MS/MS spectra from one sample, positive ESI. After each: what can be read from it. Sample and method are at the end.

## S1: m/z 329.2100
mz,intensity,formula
91.055,124,C7H7+
95.086,125,C7H11+
98.985,967,
119.086,124,C9H11+
121.065,70,C8H9O+
135.080,69,C9H11O+
137.060,92,C8H9O2+
157.101,98,C12H13+
159.117,74,C12H15+
171.117,71,C13H15+
173.096,83,C12H13O+
174.992,238,
176.989,103,
187.112,106,C13H15O+
209.132,175,C16H17+
213.127,72,C15H17O+
223.148,107,C17H19+
227.143,88,C16H19O+
235.148,111,C18H19+
237.163,86,C18H21+
239.143,101,C17H19O+
241.159,89,C17H21O+
251.143,145,C18H19O+
253.159,144,C18H21O+
255.174,124,C18H23O+
265.195,167,C20H25+
269.154,286,C18H21O2+
275.179,170,
283.170,86,C19H23O2+
283.205,245,C20H27O+
293.190,548,C21H25O+
297.148,109,
301.216,244,C20H29O2+
311.164,90,
311.200,752,C21H27O2+
329.211,999,C21H29O3+ (precursor)
ID: The ion is C21H29O3+. Observed at 32.3 min.

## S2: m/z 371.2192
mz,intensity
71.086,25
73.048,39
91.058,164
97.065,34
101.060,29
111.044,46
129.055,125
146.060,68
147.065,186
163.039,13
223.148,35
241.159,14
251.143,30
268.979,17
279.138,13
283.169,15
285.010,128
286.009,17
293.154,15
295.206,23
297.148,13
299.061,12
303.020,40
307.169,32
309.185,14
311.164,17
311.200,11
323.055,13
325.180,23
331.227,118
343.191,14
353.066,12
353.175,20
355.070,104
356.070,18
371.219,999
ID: Ion C21H32NaO4+, likely [M+Na]+ of C21H32O4; structure open. Observed at 32.5 min.

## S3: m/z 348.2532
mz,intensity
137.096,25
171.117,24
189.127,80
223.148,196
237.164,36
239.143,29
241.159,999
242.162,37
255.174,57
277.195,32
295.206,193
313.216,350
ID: Ion C21H34NO3+, likely [M+NH4]+ of C21H30O3; structure open. Much of the strong signal is not assigned to this ion. Observed at 32.2 min.

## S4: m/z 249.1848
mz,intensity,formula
118.078,166,C9H10+•
133.101,36,
150.068,145,C9H10O2+•
160.125,110,C12H16+•
161.096,999,C11H13O+
162.099,22,
176.120,196,C12H16O+•
209.081,236,
249.185,114,C16H25O2+ (precursor)
ID: Ion C16H25O2+, likely [M+H]+ of C16H24O2; structure open. Observed at 32.4 min.

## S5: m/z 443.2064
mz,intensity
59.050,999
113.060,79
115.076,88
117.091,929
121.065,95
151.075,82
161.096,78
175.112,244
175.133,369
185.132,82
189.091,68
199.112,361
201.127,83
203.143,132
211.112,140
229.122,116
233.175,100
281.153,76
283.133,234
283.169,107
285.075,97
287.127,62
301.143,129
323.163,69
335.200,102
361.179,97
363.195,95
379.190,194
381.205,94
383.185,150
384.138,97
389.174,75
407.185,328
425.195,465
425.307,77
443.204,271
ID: Mass differences fit 2 H2O to 407.185. Small ions: 121.065 C8H9O+, 117.091 C6H13O2+, 115.076 C6H11O2+, 113.060 C6H9O2+, 59.050 C3H7O+. Formula: undetermined. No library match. Observed at 32.5 min.

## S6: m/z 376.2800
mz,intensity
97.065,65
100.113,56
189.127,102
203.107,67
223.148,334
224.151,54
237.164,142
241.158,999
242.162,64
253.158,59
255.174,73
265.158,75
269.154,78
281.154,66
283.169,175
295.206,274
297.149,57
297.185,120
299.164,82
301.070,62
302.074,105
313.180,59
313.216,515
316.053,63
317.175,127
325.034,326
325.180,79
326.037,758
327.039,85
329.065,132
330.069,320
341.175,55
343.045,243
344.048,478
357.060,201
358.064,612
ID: Small ions: 100.113 C6H14N+, 97.065 C6H9O+. Formula: undetermined. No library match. Observed at 32.2 min.

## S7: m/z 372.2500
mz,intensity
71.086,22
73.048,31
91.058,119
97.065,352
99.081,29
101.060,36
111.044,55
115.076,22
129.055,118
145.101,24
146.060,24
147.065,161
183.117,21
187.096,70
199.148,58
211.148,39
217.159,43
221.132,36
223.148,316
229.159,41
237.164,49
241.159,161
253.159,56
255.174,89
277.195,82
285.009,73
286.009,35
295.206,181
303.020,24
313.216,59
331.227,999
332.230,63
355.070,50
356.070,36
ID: Small ions: 129.055 C6H9O3+, 111.044 C6H7O2+, 97.065 C6H9O+. Formula: undetermined. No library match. Observed at 32.3 min.

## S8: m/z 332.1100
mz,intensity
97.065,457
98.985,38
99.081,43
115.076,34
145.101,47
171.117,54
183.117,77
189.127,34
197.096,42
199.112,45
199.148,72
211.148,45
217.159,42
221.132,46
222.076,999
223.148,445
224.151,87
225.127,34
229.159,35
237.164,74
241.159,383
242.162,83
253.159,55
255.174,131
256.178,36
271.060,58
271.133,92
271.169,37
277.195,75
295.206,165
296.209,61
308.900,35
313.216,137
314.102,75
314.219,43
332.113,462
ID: Small ions: 97.065 C6H9O+. Formula: undetermined. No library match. Observed at 32.5 min.

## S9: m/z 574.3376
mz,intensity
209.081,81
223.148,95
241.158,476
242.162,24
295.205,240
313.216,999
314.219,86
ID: Tentative composition C32H48NO8+. Observed at 32.2 min.

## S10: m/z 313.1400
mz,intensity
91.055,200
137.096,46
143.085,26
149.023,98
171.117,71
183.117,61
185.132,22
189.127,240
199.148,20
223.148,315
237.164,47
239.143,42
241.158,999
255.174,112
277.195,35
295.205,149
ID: Small ions: 171.117 C13H15+, 91.055 C7H7+. Possible markers: 91.055 (benzyl or tropylium). Formula: undetermined. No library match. Observed at 32.4 min.

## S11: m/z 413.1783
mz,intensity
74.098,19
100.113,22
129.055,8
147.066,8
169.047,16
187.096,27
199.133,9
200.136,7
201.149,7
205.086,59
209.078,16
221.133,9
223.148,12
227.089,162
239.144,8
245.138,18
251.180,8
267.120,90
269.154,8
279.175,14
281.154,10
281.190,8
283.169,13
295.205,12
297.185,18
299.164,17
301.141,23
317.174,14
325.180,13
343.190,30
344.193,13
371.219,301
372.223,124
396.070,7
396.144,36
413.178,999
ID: Mass differences fit C6H10O4 to 267.120. Small ions: 100.113 C6H14N+. Formula: undetermined. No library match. Observed at 32.6 min.

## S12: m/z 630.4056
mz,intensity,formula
89.060,137,C4H9O2+
109.102,23,
133.086,135,C6H13O3+
177.112,35,
199.133,999,C11H19O3+
200.136,27,
243.159,107,C13H23O4+
414.155,25,
ID: Tentative composition C29H60NO13+. Observed at 32.4 min.

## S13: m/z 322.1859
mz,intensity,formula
69.071,39,
71.086,37,
89.060,78,C4H9O2+
101.060,79,C5H9O2+
109.102,46,C8H13+
111.117,37,
133.086,58,C6H13O3+
149.024,135,C8H5O3+
151.097,72,C6H15O4+
155.107,41,C9H15O2+
157.050,643,C7H9O4+
160.039,21,
160.112,21,
171.138,51,C10H19O2+
197.154,85,C12H21O2+
199.133,999,C11H19O3+
203.091,270,C9H15O5+
215.164,207,C12H23O3+
223.148,32,
243.138,20,
261.149,36,
278.117,43,
285.148,57,
299.061,85,
303.160,37,
322.190,45,C14H28NO7+ (precursor)
ID: Ion C14H28NO7+, likely [M+NH4]+ of C14H24O7; structure open. Observed at 32.1 min.

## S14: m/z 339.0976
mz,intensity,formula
160.039,234,C9H6NO2+
163.039,999,C9H7O3+
164.042,24,
ID: Ion C18H15N2O5+, likely [M+H]+ of C18H14N2O5; structure open. Observed at 32.3 min.
Ranked candidates for C18H14N2O5 [M+H]+: COC(=O)c1ccccc1C(=O)NCN1C(=O)c2ccccc2C1=O (in silico): 11%; other: 89%

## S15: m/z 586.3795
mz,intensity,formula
89.060,116,C4H9O2+
133.086,107,C6H13O3+
177.112,34,
199.133,999,C11H19O3+
200.136,25,
238.178,21,
243.159,77,C13H23O4+
ID: Ion C27H56NO12+, likely [M+NH4]+ of C27H52O12; structure open. Observed at 32.1 min.

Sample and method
Source: Aspergillus nidulans
Mass spectrometer: Q Exactive
Study design: Aspergillus nidulans wild type is compared with a strain in which the histone deacetylase RpdA is knocked down, to see how HDAC loss changes the secondary metabolome. Three biological replicates of each strain were extracted with organic solvent.
Preparation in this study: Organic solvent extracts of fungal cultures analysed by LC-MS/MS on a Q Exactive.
Strain: FGSC A4
Extract: organic solvent extract
Genotype: wild type
Study: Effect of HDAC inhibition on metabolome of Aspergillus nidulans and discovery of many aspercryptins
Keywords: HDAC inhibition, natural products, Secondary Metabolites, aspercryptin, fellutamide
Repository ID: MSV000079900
